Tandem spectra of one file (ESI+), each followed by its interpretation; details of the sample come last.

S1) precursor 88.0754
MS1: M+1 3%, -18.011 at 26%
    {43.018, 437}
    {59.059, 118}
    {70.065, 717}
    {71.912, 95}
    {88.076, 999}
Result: C4H10NO+; most likely C4H9NO as [M+H]+. No structure assigned. A better scan would help confirm this. It comes off at 11.0 min. Collision energy 50.
Structure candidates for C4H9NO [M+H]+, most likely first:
- 2-(1-Aziridinyl)ethanol, OCCN1CC1 (0.29)
- something else (0.71)

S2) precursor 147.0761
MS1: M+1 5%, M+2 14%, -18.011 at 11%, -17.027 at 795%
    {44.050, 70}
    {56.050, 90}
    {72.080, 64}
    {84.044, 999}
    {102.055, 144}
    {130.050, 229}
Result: Fragments: 130.050 C5H8NO3+, 84.044 C4H6NO+. Likely Glutamine, NC(=O)CCC(N)C(=O)O or a close isomer (C5H10N2O3, [M+H]+). It comes off at 11.0 min. Collision energy 50.
Structure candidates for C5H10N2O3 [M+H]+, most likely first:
- Glutamine, NC(=O)CCC(N)C(=O)O (0.46)
- something else (0.54)

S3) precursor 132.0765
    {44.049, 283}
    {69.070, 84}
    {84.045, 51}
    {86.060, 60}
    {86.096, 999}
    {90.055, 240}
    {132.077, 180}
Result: Fragment formulas: 90.055 C3H8NO2+, 44.049 C2H6N+. Ion formula C4H10N3O2+; adduct and structure open. Some main peaks are unassigned, so the spectrum may be mixed. The spectrum may be mixed. It comes off at 11.0 min. Collision energy 50.

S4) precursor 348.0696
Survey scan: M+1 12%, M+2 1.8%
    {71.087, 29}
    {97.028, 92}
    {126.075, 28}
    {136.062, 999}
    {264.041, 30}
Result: Assigned ions: 136.062 C5H6N5+, 97.028 C5H5O2+. [M+H]+ of C10H14N5O7P; a weak lead is adenosine 5'-monophosphate, Nc1ncnc2c1ncn2C1OC(COP(=O)(O)O)C(O)C1O or something close to it. It comes off at 11.0 min. Collision energy 50.
Structure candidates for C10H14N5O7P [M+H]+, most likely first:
- adenosine 5'-monophosphate, Nc1ncnc2c1ncn2C1OC(COP(=O)(O)O)C(O)C1O (0.43)
- 2'-Deoxyguanosine 5'-monophosphate, Nc1nc(O)c2ncn(C3CC(O)C(COP(=O)(O)O)O3)c2n1 (0.11)
- 2'-Adenylic acid, Nc1ncnc2c1ncn2C1OC(CO)C(O)C1OP(=O)(O)O (0.09)
- something else (0.37)

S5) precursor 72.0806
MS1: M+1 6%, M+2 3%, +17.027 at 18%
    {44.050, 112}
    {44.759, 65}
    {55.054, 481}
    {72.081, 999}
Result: Peaks explained: 55.054 C4H7+, 44.050 C2H6N+. C4H10N+; most likely C4H9N as [M+H]+. No structure assigned. It comes off at 11.0 min. Collision energy 50.
Structure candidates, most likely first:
- Pyrrolidine, C1CCNC1 as [M+H]+ (0.22)
- 1-aminobutan-2-ol, CCC(O)CN as [M+H-H2O]+ (0.03)
- something else (0.75)

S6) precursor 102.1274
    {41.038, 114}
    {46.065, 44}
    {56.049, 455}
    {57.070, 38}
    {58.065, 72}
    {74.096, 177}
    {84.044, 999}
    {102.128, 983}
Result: Main product ions: 74.096 C4H12N+, 58.065 C3H8N+, 46.065 C2H8N+, 41.038 C3H5+. Ion formula C6H16N+; adduct and structure open. The spectrum may be mixed. It comes off at 11.0 min. Collision energy 50.

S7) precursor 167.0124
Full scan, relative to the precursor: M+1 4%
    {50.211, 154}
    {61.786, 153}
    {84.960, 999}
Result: Reads as inorganic or metal-containing ion. A better scan would help confirm this. It comes off at 11.0 min. Collision energy 50.

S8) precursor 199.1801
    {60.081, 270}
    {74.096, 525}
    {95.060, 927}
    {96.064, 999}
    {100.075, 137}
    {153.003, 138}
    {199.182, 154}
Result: Main product ions: 100.075 C5H10NO+, 95.060 C5H7N2+, 74.096 C4H12N+, 60.081 C3H10N+. C11H23N2O+; most likely C11H22N2O as [M+H]+. No structure assigned. The spectrum may be mixed. It comes off at 11.0 min. Collision energy 50.

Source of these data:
MS platform: Thermo Orbitrap Exploris 240
Sample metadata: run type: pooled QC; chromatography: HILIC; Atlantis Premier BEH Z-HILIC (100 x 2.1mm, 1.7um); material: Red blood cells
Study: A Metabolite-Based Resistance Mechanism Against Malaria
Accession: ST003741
